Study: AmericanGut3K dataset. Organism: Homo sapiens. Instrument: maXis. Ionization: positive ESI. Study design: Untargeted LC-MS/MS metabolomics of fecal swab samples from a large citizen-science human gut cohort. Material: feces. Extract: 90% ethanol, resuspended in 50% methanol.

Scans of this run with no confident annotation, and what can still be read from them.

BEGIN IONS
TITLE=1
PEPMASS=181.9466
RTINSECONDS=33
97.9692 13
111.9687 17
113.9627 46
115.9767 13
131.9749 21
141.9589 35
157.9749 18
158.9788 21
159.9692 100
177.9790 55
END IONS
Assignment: Reads as inorganic or metal-containing ion. Confidence 0.80.

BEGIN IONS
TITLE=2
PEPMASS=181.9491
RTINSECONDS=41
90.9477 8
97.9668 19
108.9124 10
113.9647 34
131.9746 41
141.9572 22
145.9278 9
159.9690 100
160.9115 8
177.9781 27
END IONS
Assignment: Reads as inorganic or metal-containing ion. Confidence 0.80.

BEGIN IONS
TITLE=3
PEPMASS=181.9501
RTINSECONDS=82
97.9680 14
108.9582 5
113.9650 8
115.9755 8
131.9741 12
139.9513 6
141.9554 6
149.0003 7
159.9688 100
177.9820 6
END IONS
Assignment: Reads as inorganic or metal-containing ion. Confidence 0.80.

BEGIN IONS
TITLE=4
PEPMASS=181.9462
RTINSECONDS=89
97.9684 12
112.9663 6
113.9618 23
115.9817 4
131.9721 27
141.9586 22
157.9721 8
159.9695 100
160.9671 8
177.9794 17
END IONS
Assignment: Reads as inorganic or metal-containing ion. Confidence 0.80.

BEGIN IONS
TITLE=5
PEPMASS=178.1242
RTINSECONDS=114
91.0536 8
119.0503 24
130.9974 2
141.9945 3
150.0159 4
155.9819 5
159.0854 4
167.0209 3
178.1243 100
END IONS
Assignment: Precursor loses C3H9N to 119.0503.

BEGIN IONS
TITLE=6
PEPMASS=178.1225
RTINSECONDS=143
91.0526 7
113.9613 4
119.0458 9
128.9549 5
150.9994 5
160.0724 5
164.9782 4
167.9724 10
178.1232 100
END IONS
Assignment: The ion is C11H16NO+.

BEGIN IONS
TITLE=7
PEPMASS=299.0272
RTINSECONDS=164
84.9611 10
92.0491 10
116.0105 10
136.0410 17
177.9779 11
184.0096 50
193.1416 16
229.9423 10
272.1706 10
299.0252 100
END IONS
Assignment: Ion formula probably C10H11N4O3S2+.

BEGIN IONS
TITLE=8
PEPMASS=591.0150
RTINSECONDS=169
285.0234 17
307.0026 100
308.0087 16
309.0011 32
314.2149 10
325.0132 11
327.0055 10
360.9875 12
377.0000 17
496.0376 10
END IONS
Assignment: The ion is C20H18Cl2N8NaO4S2+. A better scan would help confirm this. Confidence 0.95.

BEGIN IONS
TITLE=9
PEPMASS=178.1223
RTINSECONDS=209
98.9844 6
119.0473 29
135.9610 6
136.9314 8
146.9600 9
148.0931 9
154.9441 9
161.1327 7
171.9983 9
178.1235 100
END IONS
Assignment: Ion formula probably C11H16NO+.

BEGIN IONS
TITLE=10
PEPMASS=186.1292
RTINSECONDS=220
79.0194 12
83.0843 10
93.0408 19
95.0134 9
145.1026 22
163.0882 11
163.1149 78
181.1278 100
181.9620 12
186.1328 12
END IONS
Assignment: Fragments with one fitting formula: 83.0843 C6H11+.

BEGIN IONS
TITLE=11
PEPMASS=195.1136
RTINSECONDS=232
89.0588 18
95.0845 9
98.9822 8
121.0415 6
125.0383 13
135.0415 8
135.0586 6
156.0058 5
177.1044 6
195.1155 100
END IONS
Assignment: Fragments with one fitting formula: 89.0588 C4H9O2+. Often a marker: 89.0588 (polyethylene glycol unit); isomers are possible. Ranked ion formulas (unconfirmed): C10H15N2O2+ (score 0.15, explains 21%).

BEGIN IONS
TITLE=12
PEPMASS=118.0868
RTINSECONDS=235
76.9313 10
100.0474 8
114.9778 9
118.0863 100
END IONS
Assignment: Ion formula probably C5H12NO2+.

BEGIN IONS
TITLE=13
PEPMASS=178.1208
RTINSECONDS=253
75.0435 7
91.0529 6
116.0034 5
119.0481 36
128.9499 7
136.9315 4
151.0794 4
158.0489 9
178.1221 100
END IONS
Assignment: Precursor loses C3H9N to 119.0481.

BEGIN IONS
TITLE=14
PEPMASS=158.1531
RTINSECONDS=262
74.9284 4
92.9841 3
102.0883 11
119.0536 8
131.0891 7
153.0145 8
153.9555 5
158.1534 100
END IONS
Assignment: Ion formula probably C9H20NO+. A better scan would help confirm this.

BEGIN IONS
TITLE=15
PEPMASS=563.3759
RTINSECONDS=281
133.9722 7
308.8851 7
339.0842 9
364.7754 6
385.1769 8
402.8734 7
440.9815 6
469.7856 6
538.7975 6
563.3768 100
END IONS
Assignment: Ion formula probably C27H56NaO10+. This ion alone may not settle the call.

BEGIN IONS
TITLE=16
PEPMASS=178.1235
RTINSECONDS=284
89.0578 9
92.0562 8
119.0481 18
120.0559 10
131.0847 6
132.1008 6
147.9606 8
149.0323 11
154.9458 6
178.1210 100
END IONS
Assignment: The ion is C11H16NO+. A better scan would help confirm this.

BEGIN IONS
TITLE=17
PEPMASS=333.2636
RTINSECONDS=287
81.0677 19
113.0961 15 C7H13O+
121.1021 12
127.1170 12
149.1279 12
153.1278 19 C10H17O+ (C8H20O4 lost)
187.1310 14
201.1488 18 C11H21O3+ (C7H16O2 lost)
279.2319 100 C18H31O2+ (3 H2O lost)
280.2386 14
END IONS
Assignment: C18H37O5+; most likely C18H36O5 as [M+H]+. No structure assigned. Likely class: Fatty Acyls. Confidence 0.80.
Ranked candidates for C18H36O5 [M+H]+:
  9,10,13-trihydroxystearic acid, CCCCCC(O)CCC(O)C(O)CCCCCCCC(=O)O, p=0.08
  Isophloionolic acid, O=C(O)CCCCCCCC(O)C(O)CCCCCCCCO, p=0.04
  9,10,12-trihydroxyoctadecanoic acid, CCCCCCC(O)CC(O)C(O)CCCCCCCC(=O)O, p=0.04
  not listed, p=0.84

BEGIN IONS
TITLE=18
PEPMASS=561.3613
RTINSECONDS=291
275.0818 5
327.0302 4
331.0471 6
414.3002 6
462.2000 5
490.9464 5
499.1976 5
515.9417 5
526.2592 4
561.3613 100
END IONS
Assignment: Ion formula probably C27H54NaO10+. This ion alone may not settle the call.

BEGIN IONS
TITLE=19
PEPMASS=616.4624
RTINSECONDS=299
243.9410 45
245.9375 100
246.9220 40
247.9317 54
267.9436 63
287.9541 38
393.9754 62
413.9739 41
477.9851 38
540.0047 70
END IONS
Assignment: Ion formula probably C30H66NO11+. A better scan would help confirm this. Some main peaks are unassigned, so the spectrum may be mixed.

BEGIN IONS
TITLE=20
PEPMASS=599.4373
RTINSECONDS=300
101.0968 10 C6H13O+
117.0899 100 C6H13O2+
118.0955 9
175.1318 55 C9H19O3+
233.1741 52 C12H25O4+
234.1797 26
291.2168 30 C15H31O5+
350.2598 8
407.3029 9
408.3146 8
END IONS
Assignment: Tentatively PPG (10), CC(O)COC(C)COC(C)COC(C)COC(C)COC(C)COC(C)COC(C)COC(C)COC(C)CO (C30H62O11, [M+H]+). Likely class: Organooxygen compounds. Confidence 0.58.
Ranked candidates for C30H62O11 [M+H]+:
  PPG (10), CC(O)COC(C)COC(C)COC(C)COC(C)COC(C)COC(C)COC(C)COC(C)COC(C)CO, p=0.58
  CC(O)COC(C)COC(C)COC(C)COC(C)COCC(C)OCC(C)OCC(C)OCC(C)OCC(C)O, p=0.17
  not listed, p=0.25

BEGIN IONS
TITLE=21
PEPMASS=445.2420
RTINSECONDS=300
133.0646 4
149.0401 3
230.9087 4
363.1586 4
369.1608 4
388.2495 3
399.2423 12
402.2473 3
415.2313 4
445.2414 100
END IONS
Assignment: Ion formula probably C20H38NaO9+. A better scan would help confirm this.

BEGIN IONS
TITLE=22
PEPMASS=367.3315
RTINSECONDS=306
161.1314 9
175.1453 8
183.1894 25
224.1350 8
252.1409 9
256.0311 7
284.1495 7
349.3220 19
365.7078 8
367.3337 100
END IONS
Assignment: Ion formula probably C22H43N2O2+. A better scan would help confirm this.

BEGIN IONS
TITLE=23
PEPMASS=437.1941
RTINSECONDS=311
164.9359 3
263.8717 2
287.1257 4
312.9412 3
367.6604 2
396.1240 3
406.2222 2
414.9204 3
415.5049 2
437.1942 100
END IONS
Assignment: Ion formula probably C24H30NaO6+. A better scan would help confirm this.

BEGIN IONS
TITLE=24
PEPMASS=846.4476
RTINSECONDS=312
119.0859 18 C9H11+
135.0827 7
147.0634 6
281.1381 5 C15H21O5+
415.2126 32 C24H31O6+
416.2132 14
432.2363 9 C24H34NO6+
433.2401 6 C21H37O9+
437.1950 100 C26H29O6+
438.1995 7
END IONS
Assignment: Ion formula probably C48H64NO12+. This ion alone may not settle the call. Confidence 0.68.

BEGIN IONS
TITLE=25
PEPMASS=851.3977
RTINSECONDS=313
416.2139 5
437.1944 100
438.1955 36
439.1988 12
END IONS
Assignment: Ion formula probably C48H60NaO12+. Confidence 0.79.

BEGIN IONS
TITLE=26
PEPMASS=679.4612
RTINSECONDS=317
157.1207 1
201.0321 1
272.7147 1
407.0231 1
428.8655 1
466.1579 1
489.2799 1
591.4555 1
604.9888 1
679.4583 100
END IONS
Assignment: Ion formula probably C33H68NaO12+. This ion alone may not settle the call.

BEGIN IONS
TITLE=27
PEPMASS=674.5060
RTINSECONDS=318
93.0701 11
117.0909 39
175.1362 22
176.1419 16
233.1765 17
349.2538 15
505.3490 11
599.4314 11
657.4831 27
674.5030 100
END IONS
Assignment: The ion is C33H72NO12+. A better scan would help confirm this.

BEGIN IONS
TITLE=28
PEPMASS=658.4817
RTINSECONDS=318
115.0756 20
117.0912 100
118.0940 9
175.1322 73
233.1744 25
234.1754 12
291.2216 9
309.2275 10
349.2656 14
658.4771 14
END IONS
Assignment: Fragments with one fitting formula: 117.0912 C6H13O2+, 115.0756 C6H11O2+. Ranked ion formulas (unconfirmed): C35H68N3O6S+ (score 0.11, explains 85%).

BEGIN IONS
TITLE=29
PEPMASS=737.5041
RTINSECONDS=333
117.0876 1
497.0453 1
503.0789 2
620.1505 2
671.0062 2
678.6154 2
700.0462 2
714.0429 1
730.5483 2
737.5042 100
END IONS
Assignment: The ion is C36H74NaO13+. This ion alone may not settle the call.

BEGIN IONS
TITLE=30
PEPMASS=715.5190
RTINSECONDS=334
117.0917 83 C6H13O2+
175.1321 100 C9H19O3+
176.1362 16
233.1758 28
291.2170 12 C15H31O5+
349.2642 16
367.2630 9 C25H35O2+
407.2927 8
672.2532 8
715.5089 16
END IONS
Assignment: Likely PPG (12), CC(O)COC(C)COC(C)COC(C)COC(C)COC(C)COC(C)COC(C)COC(C)COC(C)COC(C)COC(C)CO (C36H74O13, [M+H]+). Likely class: Organooxygen compounds. A better scan would help confirm this. Confidence 0.78.
Ranked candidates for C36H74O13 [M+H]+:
  PPG (12), CC(O)COC(C)COC(C)COC(C)COC(C)COC(C)COC(C)COC(C)COC(C)COC(C)COC(C)COC(C)CO, p=0.78
  not listed, p=0.22

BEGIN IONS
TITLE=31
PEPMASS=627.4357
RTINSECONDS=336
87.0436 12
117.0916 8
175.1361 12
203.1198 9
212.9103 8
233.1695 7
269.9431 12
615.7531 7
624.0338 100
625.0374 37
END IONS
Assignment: Fragments with one fitting formula: 117.0916 C6H13O2+, 87.0436 C4H7O2+.

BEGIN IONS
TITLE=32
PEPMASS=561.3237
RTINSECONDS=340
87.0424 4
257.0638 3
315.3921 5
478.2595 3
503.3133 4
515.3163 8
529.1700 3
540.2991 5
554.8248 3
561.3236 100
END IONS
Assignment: The ion is C26H50NaO11+. A better scan would help confirm this.

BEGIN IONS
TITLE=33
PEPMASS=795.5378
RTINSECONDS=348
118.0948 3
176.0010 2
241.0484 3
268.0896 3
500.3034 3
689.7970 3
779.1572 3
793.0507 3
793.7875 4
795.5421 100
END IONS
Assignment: Ion formula probably C39H80NaO14+. This ion alone may not settle the call.

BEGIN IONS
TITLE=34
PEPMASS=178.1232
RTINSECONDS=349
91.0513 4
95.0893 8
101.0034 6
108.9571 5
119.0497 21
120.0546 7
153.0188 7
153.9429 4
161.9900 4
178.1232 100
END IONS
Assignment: Ion formula probably C11H16NO+.
